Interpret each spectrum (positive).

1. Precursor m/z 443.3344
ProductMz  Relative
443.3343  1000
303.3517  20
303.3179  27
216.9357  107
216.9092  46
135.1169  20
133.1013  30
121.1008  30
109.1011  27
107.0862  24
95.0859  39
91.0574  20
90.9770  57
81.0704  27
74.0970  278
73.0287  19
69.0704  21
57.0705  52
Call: Tentative composition C23H48NaO6+. A better scan would help confirm this. Retention 10.1 min.

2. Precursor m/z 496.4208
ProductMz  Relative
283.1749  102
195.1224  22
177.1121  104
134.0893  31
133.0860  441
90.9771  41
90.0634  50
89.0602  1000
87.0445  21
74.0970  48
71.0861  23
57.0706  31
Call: Likely formula C26H54O7 ([M+NH4]+, ion C26H58NO7+). Confidence 0.89. Retention 10.1 min.
Candidates for C26H54O7 [M+NH4]+, with the chance of each: 0.30 3,6,9,12,15,18-Hexaoxadotriacontan-1-ol, CCCCCCCCCCCCCCOCCOCCOCCOCCOCCOCCO; 0.07 CCCCCCCCCCCCC(C)OCCOCCOCCOCCOCCOCCO (in silico); 0.63 something else
Peak assignments: 283.1749 = C12H27O7+

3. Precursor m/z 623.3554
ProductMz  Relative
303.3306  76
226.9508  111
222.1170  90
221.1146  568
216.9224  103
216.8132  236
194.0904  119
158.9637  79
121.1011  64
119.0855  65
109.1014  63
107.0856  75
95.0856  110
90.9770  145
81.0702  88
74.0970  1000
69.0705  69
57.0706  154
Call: Tentative composition C35H52NaO8+. A better scan would help confirm this. Some main peaks are unassigned, so the spectrum may be mixed. Retention 10.1 min.

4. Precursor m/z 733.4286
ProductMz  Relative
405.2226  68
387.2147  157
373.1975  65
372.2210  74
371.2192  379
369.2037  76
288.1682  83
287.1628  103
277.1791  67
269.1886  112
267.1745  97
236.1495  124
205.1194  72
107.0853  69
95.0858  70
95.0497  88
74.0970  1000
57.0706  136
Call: Low-mass fragments fit 107.0853 C8H11+, 95.0858 C7H11+, 95.0497 C6H7O+. No confident formula. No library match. Retention 10.1 min.

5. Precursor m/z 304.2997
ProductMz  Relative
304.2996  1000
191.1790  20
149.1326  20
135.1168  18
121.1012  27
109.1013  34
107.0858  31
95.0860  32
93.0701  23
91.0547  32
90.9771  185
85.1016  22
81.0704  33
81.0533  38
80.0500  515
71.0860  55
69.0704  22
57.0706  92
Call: [M]+ of C21H38N; a weak lead is Cetylpyridinium, CCCCCCCCCCCCCCCC[n+]1ccccc1 or something close to it. Likely class: Pyridines and derivatives. Confidence 0.52. Retention 10.1 min.
Candidates for C21H38N [M]+, with the chance of each: 0.52 Cetylpyridinium, CCCCCCCCCCCCCCCC[n+]1ccccc1; 0.03 1-[(4S)-4-methylpentadecyl]pyridin-1-ium, CCCCCCCCCCCC(C)CCC[n+]1ccccc1; 0.45 something else
Peak assignments: 304.2996 = precursor; 109.1013 = C8H13+; 107.0858 = C8H11+; 95.0860 = C7H11+; 93.0701 = C7H9+; 91.0547 = C7H7+; 85.1016 = C6H13+; 81.0704 = C6H9+; 80.0500 = C5H6N+; 71.0860 = C5H11+; 69.0704 = C5H9+; 57.0706 = C4H9+

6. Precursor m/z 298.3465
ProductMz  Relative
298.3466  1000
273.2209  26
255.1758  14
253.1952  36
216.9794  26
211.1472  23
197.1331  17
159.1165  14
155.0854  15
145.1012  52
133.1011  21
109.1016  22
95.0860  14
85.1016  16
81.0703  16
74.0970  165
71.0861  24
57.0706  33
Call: The ion is C20H44N+. Retention 10.1 min.

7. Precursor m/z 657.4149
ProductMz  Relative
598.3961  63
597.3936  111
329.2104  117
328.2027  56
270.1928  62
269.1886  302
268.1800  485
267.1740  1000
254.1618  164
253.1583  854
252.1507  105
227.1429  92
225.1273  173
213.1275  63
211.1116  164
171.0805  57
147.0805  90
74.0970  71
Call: Tentative composition C42H57O6+. Another ion of the same compound would help confirm this. Confidence 0.76. Retention 10.2 min.
Peak assignments: 597.3936 = C40H53O4+ (C2H4O2 lost); 267.1740 = C19H23O+; 253.1583 = C18H21O+; 252.1507 = C18H20O+•; 227.1429 = C16H19O+; 225.1273 = C16H17O+; 213.1275 = C15H17O+; 211.1116 = C15H15O+; 171.0805 = C12H11O+; 147.0805 = C10H11O+

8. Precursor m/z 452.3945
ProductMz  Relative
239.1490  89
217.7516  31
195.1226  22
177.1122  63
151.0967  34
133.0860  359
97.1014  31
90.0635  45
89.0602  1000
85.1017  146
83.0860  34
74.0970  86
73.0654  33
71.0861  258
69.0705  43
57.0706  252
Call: [M+NH4]+ of C24H50O6; a weak lead is CCCCCCCCCCCCCCOCCOCCOCCOCCOCCO or something close to it. Confidence 0.54. Retention 10.2 min.
Candidates for C24H50O6 [M+NH4]+, with the chance of each: 0.54 CCCCCCCCCCCCCCOCCOCCOCCOCCOCCO; 0.46 something else
Peak assignments: 239.1490 = C10H23O6+; 85.1017 = C6H13+; 71.0861 = C5H11+; 69.0705 = C5H9+; 57.0706 = C4H9+

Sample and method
Source given for the study: environmental samples
Acquired on: Q Exactive HF
Preparation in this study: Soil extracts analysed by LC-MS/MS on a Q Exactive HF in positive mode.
Study design: Non-targeted LC-MS/MS profiling of the soil metabolome from a forest, sampled. The runs are soil samples with blanks and pooled QC; no treatment groups are defined.
Method: positive mode LC-MS/MS, Q Exactive HF
Material: forest soil
Setting: forest
Title: Tuebingen Forest Soil Meta-Metabolome
Tags: Soil, Meta-Metabolome
